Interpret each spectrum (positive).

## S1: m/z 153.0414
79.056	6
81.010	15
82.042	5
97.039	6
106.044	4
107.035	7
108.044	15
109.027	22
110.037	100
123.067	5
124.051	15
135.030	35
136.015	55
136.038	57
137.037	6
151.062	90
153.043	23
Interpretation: Ion C5H5N4O2+, likely [M+H]+ of C5H4N4O2; structure open. Elutes at 0.4 min.

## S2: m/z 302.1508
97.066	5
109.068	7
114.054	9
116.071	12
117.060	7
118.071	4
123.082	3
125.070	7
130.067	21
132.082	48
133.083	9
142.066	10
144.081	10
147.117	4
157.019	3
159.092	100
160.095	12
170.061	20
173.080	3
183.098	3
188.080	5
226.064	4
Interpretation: Likely trp-pro, NC(Cc1c[nH]c2ccccc12)C(=O)N1CCCC1C(=O)O or a close isomer (C16H19N3O3, [M+H]+). Class: Carboxylic acids and derivatives. Elutes at 3.3 min.
Peaks:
97.066: C6H9O+
116.071: C5H10NO2+
132.082: C9H10N+
142.066: C10H8N+
144.081: C10H10N+
147.117: C11H15+
159.092: C10H11N2+
170.061: C11H8NO+
Candidates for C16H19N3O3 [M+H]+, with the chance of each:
trp-pro, NC(Cc1c[nH]c2ccccc12)C(=O)N1CCCC1C(=O)O: 0.83
something else: 0.17

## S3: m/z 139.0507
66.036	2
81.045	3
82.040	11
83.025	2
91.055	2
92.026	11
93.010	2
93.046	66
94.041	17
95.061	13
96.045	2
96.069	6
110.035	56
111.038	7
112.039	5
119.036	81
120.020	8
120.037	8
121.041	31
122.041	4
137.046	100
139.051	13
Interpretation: Likely Urocanic acid, O=C(O)C=Cc1cnc[nH]1 (C6H6N2O2, [M+H]+). Elutes at 0.3 min.

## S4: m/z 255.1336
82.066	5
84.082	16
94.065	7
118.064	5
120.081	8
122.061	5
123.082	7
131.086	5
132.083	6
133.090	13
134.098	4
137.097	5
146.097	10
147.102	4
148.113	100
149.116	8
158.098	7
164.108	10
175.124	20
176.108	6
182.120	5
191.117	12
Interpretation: Ion C12H19N2O4+, likely [M+H]+ of C12H18N2O4; structure open. Elutes at 0.8 min.
Peaks:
82.066: C5H8N+
84.082: C5H10N+
94.065: C6H8N+
120.081: C8H10N+
122.061: C7H8NO+
131.086: C10H11+
133.090: C9H11N+•
134.098: C9H12N+
137.097: C9H13O+
146.097: C10H12N+
148.113: C10H14N+
158.098: C11H12N+ (CH7NO4 lost)
164.108: C10H14NO+ (C2H5NO3 lost)
175.124: C11H15N2+ (CH4O4 lost)
176.108: C11H14NO+ (CH5NO3 lost)
Candidates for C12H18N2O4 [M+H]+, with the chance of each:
pyrraline, NC(CCCCn1c(C=O)ccc1CO)C(=O)O: 0.30
something else: 0.70

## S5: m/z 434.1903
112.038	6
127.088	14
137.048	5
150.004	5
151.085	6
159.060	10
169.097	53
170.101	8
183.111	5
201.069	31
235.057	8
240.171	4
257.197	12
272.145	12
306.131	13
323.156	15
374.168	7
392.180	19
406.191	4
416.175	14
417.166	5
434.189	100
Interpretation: Ion C17H32N5O4S2+, likely [M+H]+ of C17H31N5O4S2; structure open. Elutes at 0.4 min.
Peaks:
127.088: C6H11N2O+
159.060: C6H11N2OS+
169.097: C8H13N2O2+
201.069: C6H11N5OS+•
235.057: C8H15N2O2S2+
240.171: C12H22N3O2+
257.197: C12H25N4O2+
272.145: C12H22N3O2S+
306.131: C12H24N3O2S2+
323.156: C15H23N4O2S+
374.168: C15H28N5O2S2+ (C2H4O2 lost)
392.180: C15H30N5O3S2+ (C2H2O lost)
417.166: C17H29N4O4S2+ (NH3 lost)
434.189: C17H32N5O4S2+ (precursor)

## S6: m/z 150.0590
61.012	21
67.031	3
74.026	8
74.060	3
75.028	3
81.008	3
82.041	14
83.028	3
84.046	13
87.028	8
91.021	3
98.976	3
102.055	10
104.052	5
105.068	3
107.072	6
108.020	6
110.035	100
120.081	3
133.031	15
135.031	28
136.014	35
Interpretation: Ion formula probably C5H12NO2S+. Some main peaks are unassigned, so the spectrum may be mixed. Elutes at 0.3 min.

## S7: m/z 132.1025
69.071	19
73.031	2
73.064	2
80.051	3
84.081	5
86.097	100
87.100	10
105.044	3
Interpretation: [M+H]+ of C6H13NO2; a weak lead is Leucine, CC(C)CC(N)C(=O)O or something close to it. Class: Carboxylic acids and derivatives. Elutes at 0.3 min.
Peaks:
69.071: C5H9+ (CH5NO2 lost)
84.081: C5H10N+ (CH4O2 lost)
86.097: C5H12N+ (CH2O2 lost)
Candidates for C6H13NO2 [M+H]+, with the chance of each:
Leucine, CC(C)CC(N)C(=O)O: 0.61
Isoleucine, CCC(C)C(N)C(=O)O: 0.05
something else: 0.34

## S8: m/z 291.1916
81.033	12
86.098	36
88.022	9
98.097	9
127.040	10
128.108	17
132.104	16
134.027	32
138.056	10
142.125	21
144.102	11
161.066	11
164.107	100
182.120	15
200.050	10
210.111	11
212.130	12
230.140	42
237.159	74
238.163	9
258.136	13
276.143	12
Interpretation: Low-mass fragments fit 128.108 C7H14NO+, 98.097 C6H12N+, 86.098 C5H12N+. Commonly read as 86.098 (leucine or isoleucine immonium), though other structures fit. Formula candidates: C13H27N2O5+, score 0.34. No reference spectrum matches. Elutes at 0.4 min.

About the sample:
Organism listed for the study: Homo sapiens
Mass spectrometer: maXis
Extract: ethanol
Method: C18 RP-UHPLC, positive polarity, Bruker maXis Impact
Study: CIAO C18-LC-MS/MS Positive Polarity
Keywords: fecal, plasma, food
Accession: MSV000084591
